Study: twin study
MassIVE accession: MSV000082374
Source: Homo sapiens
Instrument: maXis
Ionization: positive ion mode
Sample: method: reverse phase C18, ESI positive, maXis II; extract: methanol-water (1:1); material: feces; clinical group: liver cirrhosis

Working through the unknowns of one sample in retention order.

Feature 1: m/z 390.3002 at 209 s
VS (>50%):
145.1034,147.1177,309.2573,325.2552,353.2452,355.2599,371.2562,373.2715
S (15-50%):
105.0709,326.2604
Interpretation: Ion formula probably C24H40NO3+.

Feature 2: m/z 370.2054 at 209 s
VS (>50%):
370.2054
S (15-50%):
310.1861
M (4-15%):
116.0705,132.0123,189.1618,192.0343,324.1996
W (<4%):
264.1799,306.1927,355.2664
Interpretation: Ion formula probably C19H32NO4S+. This scan alone may not settle the call.

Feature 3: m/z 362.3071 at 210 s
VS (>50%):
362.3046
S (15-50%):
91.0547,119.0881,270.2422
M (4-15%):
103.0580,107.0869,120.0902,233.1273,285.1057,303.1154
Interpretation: Ion formula C23H40NO2+; adduct and structure open. This scan alone may not settle the call.

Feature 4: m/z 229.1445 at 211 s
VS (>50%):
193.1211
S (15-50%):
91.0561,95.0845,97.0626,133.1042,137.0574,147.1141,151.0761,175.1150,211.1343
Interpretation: Ion formula C12H21O4+; adduct and structure open. This scan alone may not settle the call.

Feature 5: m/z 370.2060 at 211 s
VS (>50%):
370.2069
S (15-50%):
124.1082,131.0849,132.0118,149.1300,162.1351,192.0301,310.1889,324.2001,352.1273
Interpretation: Ion formula probably C19H32NO4S+. This scan alone may not settle the call.

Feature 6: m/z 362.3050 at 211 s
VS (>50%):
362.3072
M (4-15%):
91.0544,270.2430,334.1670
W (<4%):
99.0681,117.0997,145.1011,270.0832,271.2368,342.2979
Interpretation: Ion formula C23H40NO2+; adduct and structure open.

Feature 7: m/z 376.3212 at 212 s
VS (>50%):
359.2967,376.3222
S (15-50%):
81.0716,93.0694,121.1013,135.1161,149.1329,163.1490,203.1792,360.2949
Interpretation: Ion formula C24H42NO2+; adduct and structure open.

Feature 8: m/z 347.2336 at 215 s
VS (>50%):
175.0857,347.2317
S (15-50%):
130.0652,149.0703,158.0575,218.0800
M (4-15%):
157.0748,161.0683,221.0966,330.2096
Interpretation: Ion formula probably C20H31N2O3+.

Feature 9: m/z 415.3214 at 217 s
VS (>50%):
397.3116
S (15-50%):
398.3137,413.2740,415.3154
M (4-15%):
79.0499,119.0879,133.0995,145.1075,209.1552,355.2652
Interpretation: Ion formula probably C27H43O3+.

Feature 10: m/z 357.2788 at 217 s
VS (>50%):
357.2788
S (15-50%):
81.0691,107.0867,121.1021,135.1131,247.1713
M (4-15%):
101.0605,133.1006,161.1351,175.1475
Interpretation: Ion formula probably C24H37O2+.

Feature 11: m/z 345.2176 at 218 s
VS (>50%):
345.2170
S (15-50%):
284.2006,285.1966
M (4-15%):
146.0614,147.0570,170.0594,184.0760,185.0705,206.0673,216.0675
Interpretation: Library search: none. Tentative formulas, best first: C20H29N2O3+ 0.83. The first would be C20H28N2O3 as [M+H]+. If C20H29N2O3+: fragment formulas: 285.1966 C18H25N2O+, 284.2006 C19H26NO+, 185.0705 C11H9N2O+, 184.0760 C12H10NO+, 170.0594 C11H8NO+. Neutral losses: C2H4O2 to 285.1966.

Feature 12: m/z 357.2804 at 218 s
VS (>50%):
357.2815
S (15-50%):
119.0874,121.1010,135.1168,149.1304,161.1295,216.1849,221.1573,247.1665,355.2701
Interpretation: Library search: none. Formula: undetermined. Fragments with one fitting formula: 135.1168 C10H15+, 121.1010 C9H13+.

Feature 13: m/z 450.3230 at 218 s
VS (>50%):
414.2993 [C26H40NO3+ (2 H2O lost)]
S (15-50%):
321.2609,339.2708,415.3075 [C26H41NO3+•]
M (4-15%):
133.1007 [C10H13+],147.1142,158.0850,160.1190,175.1455,255.2153
Interpretation: Tentatively Glycohyodeoxycholic acid, CC(CCC(=O)NCC(=O)O)C1CCC2C3CC(O)C4CC(O)CCC4(C)C3CCC12C or a related isomer (C26H43NO5, [M+H]+). Likely class: Steroids and steroid derivatives. Confidence 0.69.
Candidates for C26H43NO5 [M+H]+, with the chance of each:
- glycodeoxycholic acid, CC(CCC(=O)NCC(=O)O)C1CCC2C3CCC4CC(O)CCC4(C)C3CC(O)C12C 0.26
- Glycohyodeoxycholic acid, CC(CCC(=O)NCC(=O)O)C1CCC2C3CC(O)C4CC(O)CCC4(C)C3CCC12C 0.04
- other 0.70

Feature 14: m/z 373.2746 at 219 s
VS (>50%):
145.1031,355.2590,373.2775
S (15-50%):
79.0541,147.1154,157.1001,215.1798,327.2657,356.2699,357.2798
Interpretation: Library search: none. Formula: undetermined. Fragments with one fitting formula: 79.0541 C6H7+.

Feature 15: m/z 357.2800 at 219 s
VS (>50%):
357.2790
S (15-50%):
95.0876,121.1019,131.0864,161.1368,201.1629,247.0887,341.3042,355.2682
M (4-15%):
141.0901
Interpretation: Ion formula probably C24H37O2+.

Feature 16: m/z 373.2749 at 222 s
VS (>50%):
147.1169 [C11H15+],355.2646 [C24H35O2+ (H2O lost)],356.2938,357.2816
S (15-50%):
105.0704 [C8H9+],109.1004 [C8H13+],119.0863 [C9H11+],135.1173 [C10H15+],161.1347,373.2725 [precursor]
Interpretation: Ion formula C24H37O3+; adduct and structure open. Likely class: Steroids and steroid derivatives. May be an in-source fragment. Confidence 0.98.

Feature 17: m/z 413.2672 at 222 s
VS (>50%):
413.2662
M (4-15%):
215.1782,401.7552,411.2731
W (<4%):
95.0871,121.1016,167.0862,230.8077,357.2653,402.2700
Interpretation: Ion formula probably C24H38NaO4+. This scan alone may not settle the call.

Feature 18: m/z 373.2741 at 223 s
VS (>50%):
121.1013 [C9H13+],135.1176 [C10H15+],147.1163 [C11H15+],161.1326 [C12H17+],355.2622 [C24H35O2+ (H2O lost)],356.2949,357.2795
S (15-50%):
107.0847 [C8H11+],119.0861 [C9H11+],133.1007 [C10H13+]
Interpretation: Ion formula C24H37O3+; adduct and structure open. Likely class: Steroids and steroid derivatives. May be an in-source fragment. Confidence 0.99.

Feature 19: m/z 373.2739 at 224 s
VS (>50%):
355.2624 [C24H35O2+ (H2O lost)],357.2785
S (15-50%):
81.0693 [C6H9+],95.0864 [C7H11+],121.1018 [C9H13+],133.1001,147.1165 [C11H15+],161.1316 [C12H17+],309.2553,373.2752 [precursor]
Interpretation: Ion formula C24H37O3+; adduct and structure open. Likely class: Steroids and steroid derivatives. May be an in-source fragment. Confidence 1.00.

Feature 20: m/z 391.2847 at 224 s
VS (>50%):
355.2642 [C24H35O2+ (2 H2O lost)],373.2745 [C24H37O3+ (H2O lost)]
S (15-50%):
327.2691 [C23H35O+ (CH2O2 + H2O lost)],337.2539 [C24H33O+ (3 H2O lost)],356.2873,374.2761
M (4-15%):
309.2551,328.2734,389.2674,391.2812 [precursor]
Interpretation: Ion formula C24H39O4+; adduct and structure open. This scan alone may not settle the call. Confidence 0.95.
Candidates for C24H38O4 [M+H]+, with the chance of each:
- 12-Ketolithocholic acid, CC(CCC(=O)O)C1CCC2C3CCC4CC(O)CCC4(C)C3CC(=O)C12C 0.07
- 3beta-Hydroxy-11-oxo-5beta-cholan-24-oic Acid, CC(CCC(=O)O)C1CCC2C3CCC4CC(O)CCC4(C)C3C(=O)CC12C 0.05
- other 0.88

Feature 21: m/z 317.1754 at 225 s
VS (>50%):
317.1755 [precursor]
S (15-50%):
179.0707 [C10H11O3+]
M (4-15%):
133.0649 [C9H9O+],219.1045
W (<4%):
105.0696 [C8H9+],149.0616,161.0603 [C10H9O2+],162.0666,180.0731,299.1617
Interpretation: Ion formula C19H25O4+; adduct and structure open. This scan alone may not settle the call. Confidence 0.91.

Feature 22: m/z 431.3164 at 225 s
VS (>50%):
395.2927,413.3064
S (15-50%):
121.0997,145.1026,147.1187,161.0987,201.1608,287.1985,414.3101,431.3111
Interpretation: Ion formula C27H43O4+; adduct and structure open.

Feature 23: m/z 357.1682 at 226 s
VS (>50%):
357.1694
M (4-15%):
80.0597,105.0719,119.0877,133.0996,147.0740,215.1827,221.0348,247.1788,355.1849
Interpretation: Ion formula probably C19H26NaO5+. This scan alone may not settle the call.

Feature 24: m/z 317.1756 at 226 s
VS (>50%):
317.1750 [precursor]
S (15-50%):
179.0704 [C10H11O3+]
M (4-15%):
133.0652 [C9H9O+],149.0600 [C9H9O2+],219.0992
W (<4%):
105.0690 [C8H9+],134.0726 [C9H10O+•],162.0667 [C10H10O2+•],180.0752,299.1668
Interpretation: Likely formula C19H24O4 ([M+H]+, ion C19H25O4+). This scan alone may not settle the call. Confidence 0.72.

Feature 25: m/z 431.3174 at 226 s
VS (>50%):
413.3055 [C27H41O3+ (H2O lost)]
S (15-50%):
93.0690 [C7H9+],145.1017 [C11H13+],235.1694 [C15H23O2+],395.2909,414.3159
M (4-15%):
109.1063,123.1181,161.1322 [C12H17+],211.1481 [C16H19+]
Interpretation: Ion formula probably C27H43O4+. This scan alone may not settle the call. Confidence 0.86.

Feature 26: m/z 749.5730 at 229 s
VS (>50%):
357.2804 [C24H37O2+]
S (15-50%):
358.2878 [C24H38O2+•],375.2922
M (4-15%):
95.0886,116.0634,133.1024,147.1209,163.1499,195.1371,261.1862 [C17H25O2+]
Interpretation: Ion formula probably C48H77O6+. This scan alone may not settle the call. Confidence 0.88.

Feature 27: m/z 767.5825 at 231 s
VS (>50%):
357.2783 [C24H37O2+]
S (15-50%):
358.2823,375.2881 [C24H39O3+]
M (4-15%):
133.1021 [C10H13+],135.1155,147.1181,161.1319 [C12H17+],195.1401,339.2673 [C24H35O+],343.2611
Interpretation: Ion formula C48H79O7+; adduct and structure open. Likely class: Steroids and steroid derivatives. This scan alone may not settle the call. Confidence 0.96.

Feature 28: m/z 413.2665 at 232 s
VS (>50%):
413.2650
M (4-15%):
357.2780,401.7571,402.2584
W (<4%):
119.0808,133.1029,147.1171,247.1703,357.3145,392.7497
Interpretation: Ion formula probably C24H38NaO4+.

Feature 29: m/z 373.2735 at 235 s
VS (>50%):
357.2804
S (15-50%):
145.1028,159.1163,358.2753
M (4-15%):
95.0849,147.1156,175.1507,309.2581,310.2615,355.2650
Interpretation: Ion formula C24H37O3+; adduct and structure open.

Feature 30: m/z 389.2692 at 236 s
VS (>50%):
325.2529 [C23H33O+ (CH2O2 + H2O lost)],371.2579 [C24H35O3+ (H2O lost)]
S (15-50%):
353.2466 [C24H33O2+ (2 H2O lost)],372.2628,373.2715
M (4-15%):
145.1002,147.1166 [C11H15+],326.2553,327.2677 [C23H35O+ (CH2O3 lost)],355.2644
Interpretation: Tentatively 3,12-Diketocholanic acid, CC(CCC(=O)O)C1CCC2C3CCC4CC(=O)CCC4(C)C3CC(=O)C12C or a related isomer (C24H36O4, [M+H]+). Confidence 0.51.
Candidates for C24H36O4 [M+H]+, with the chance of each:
- 3,12-Diketocholanic acid, CC(CCC(=O)O)C1CCC2C3CCC4CC(=O)CCC4(C)C3CC(=O)C12C 0.32
- 7,12-Dioxo-5beta-cholan-24-oic acid, CC(CCC(=O)O)C1CCC2C3C(=O)CC4CCCCC4(C)C3CC(=O)C12C 0.05
- other 0.63

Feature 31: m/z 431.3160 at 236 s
VS (>50%):
395.2953 [C27H39O2+ (2 H2O lost)]
S (15-50%):
143.0854 [C11H11+],235.1660,396.2974,413.3050 [C27H41O3+ (H2O lost)],414.3047,426.2541,431.3171 [precursor]
M (4-15%):
269.1919,377.2800
Interpretation: Ion formula C27H43O4+; adduct and structure open. This scan alone may not settle the call. Confidence 0.97.

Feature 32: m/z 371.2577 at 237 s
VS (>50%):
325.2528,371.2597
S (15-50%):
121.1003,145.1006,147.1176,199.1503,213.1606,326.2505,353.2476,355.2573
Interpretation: Ion formula C24H35O3+; adduct and structure open.

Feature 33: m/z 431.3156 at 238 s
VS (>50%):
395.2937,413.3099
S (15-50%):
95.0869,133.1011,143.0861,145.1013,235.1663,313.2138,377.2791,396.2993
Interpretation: Ion formula C27H43O4+; adduct and structure open.

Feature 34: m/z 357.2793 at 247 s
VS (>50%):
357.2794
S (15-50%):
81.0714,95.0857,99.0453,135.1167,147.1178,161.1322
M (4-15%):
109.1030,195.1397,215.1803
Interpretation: Ion formula C24H37O2+; adduct and structure open.
